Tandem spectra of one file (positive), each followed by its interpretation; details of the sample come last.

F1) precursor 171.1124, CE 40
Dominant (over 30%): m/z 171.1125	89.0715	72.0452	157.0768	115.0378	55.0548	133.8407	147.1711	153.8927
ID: Ion formula probably C8H15N2O2+. It comes off at 2.5 min.

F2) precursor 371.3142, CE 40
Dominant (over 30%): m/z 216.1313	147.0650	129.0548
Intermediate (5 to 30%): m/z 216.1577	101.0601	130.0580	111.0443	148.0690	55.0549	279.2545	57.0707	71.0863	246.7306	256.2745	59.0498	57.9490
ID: Ion formula probably C22H43O4+. Confidence 0.77. It comes off at 2.7 min.
Peaks: 55.0549 C4H7+ | 57.0707 C4H9+ | 59.0498 C3H7O+ | 71.0863 C5H11+ | 101.0601 C5H9O2+ | 111.0443 C6H7O2+ | 129.0548 C6H9O3+ | 147.0650 C6H11O4+

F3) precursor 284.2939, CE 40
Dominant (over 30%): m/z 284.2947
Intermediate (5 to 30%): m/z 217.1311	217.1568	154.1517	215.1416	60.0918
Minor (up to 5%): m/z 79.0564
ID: Ion formula probably C18H38NO+. It comes off at 2.7 min.

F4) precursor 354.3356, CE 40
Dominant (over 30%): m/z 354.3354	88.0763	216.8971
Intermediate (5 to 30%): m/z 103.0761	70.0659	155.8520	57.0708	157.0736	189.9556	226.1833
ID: No confident match or formula. It comes off at 2.7 min.

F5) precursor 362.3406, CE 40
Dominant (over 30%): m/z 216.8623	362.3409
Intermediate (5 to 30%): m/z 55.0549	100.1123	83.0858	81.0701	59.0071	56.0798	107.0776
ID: Likely formula C24H43NO ([M+H]+, ion C24H44NO+). It comes off at 2.8 min.

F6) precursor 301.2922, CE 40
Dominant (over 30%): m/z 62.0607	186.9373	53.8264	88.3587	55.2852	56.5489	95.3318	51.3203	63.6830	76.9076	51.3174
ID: Ion formula C18H38NO2+; adduct and structure open. The selected precursor is its M+1 isotope peak. It comes off at 2.8 min.

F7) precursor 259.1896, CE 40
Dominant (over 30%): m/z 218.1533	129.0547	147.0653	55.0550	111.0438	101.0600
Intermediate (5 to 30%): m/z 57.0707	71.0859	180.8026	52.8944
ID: Likely formula C14H26O4 ([M+H]+, ion C14H27O4+). Likely class: Fatty Acyls. Confidence 0.97. It comes off at 2.9 min.
Peaks: 55.0550 C4H7+ | 57.0707 C4H9+ | 71.0859 C5H11+ | 101.0600 C5H9O2+ | 111.0438 C6H7O2+ | 129.0547 C6H9O3+ | 147.0653 C6H11O4+
Candidates for C14H26O4 [M+H]+, with the chance of each: Mono(2-ethylhexyl) adipate, CCCCC(CC)COC(=O)CCCCC(=O)O, p=25% | 6-octan-3-yloxy-6-oxohexanoic acid, CCCCCC(CC)OC(=O)CCCCC(=O)O, p=6% | none of these, p=69%

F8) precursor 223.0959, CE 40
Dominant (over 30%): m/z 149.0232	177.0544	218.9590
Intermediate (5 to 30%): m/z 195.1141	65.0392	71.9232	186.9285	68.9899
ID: [M+H]+ of C12H14O4; best candidate, uncertain: Diethyl phthalate, CCOC(=O)c1ccccc1C(=O)OCC. Confidence 0.62. It comes off at 2.9 min.
Peaks: 65.0392 C5H5+ | 149.0232 C8H5O3+ (loss of C4H10O) | 177.0544 C10H9O3+ (loss of C2H6O)
Candidates for C12H14O4 [M+H]+, with the chance of each: Diethyl phthalate, CCOC(=O)c1ccccc1C(=O)OCC, p=62% | Monobutyl phthalate, CCCCOC(=O)c1ccccc1C(=O)O, p=4% | none of these, p=34%

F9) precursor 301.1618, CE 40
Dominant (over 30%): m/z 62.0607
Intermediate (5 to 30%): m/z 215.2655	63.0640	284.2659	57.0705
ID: Ion formula probably C18H22NO3+. The selected precursor is its M+1 isotope peak. Confidence 0.74. The spectrum may be mixed. It comes off at 3.0 min.

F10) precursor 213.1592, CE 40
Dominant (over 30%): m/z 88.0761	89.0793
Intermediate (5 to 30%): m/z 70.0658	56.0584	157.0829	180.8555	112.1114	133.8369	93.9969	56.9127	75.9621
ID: Ion formula C11H21N2O2+; adduct and structure open. A better scan would help confirm this. Confidence 0.92. It comes off at 3.1 min.
Peaks: 70.0658 C4H8N+ | 88.0761 C4H10NO+

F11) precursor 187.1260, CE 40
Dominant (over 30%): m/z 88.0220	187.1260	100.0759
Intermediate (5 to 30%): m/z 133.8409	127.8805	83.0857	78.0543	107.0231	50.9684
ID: Ion formula C9H19N2S+; adduct and structure open. A better scan would help confirm this. It comes off at 3.1 min.

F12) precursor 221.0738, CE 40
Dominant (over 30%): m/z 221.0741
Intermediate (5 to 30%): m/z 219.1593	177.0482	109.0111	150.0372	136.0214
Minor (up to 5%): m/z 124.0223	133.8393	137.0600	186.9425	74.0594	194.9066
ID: [M+H]+ of C11H12N2OS; best candidate, uncertain: 2-(4-Morpholinyl)benzothiazole, c1ccc2sc(N3CCOCC3)nc2c1. Likely class: Benzothiazoles. Confidence 0.53. It comes off at 3.3 min.
Peaks: 74.0594 C3H8NO+ | 109.0111 C6H5S+ | 124.0223 C6H6NS+ (loss of C5H7NO) | 136.0214 C7H6NS+ (loss of C4H7NO) | 150.0372 C8H8NS+ (loss of C3H5NO) | 177.0482 C9H9N2S+ (loss of C2H4O) | 221.0741 precursor
Candidates for C11H12N2OS [M+H]+, with the chance of each: 2-(4-Morpholinyl)benzothiazole, c1ccc2sc(N3CCOCC3)nc2c1, p=53% | none of these, p=47%

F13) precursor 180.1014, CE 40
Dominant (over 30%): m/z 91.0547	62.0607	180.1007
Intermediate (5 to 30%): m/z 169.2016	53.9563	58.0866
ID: Candidate ion formulas, none certain: C10H14NO2+ (score 0.81, explains 67%). If right, neutral C10H13NO2, [M+H]+. If C10H14NO2+: fragments: 91.0547 C7H7+, 62.0607 C2H8NO+. It comes off at 3.5 min.

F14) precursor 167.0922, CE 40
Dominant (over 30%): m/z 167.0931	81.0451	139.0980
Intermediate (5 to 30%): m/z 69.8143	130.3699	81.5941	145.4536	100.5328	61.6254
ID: Likely formula C7H10N4O ([M+H]+, ion C7H11N4O+). It comes off at 4.6 min.

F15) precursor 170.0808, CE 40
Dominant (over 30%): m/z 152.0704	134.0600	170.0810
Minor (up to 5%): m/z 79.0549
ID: Likely pyridoxine, Cc1ncc(CO)c(CO)c1O (C8H11NO3, [M+H]+). Confidence 0.90. It comes off at 5.2 min.
Peaks: 79.0549 C6H7+ (loss of C2H5NO3) | 134.0600 C8H8NO+ (loss of 2 H2O) | 152.0704 C8H10NO2+ (loss of H2O) | 170.0810 precursor
Candidates for C8H11NO3 [M+H]+, with the chance of each: pyridoxine, Cc1ncc(CO)c(CO)c1O, p=90% | none of these, p=10%

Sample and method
Acquired on: Thermo Q Exactive Orbitrap
Run details: material: DMEM with 10% fetal bovine serum; run type: medium control; group: +DON; chromatography: HILIC; SeQuant ZIC-pHILIC 5um polymer, 150x2.1mm
Title: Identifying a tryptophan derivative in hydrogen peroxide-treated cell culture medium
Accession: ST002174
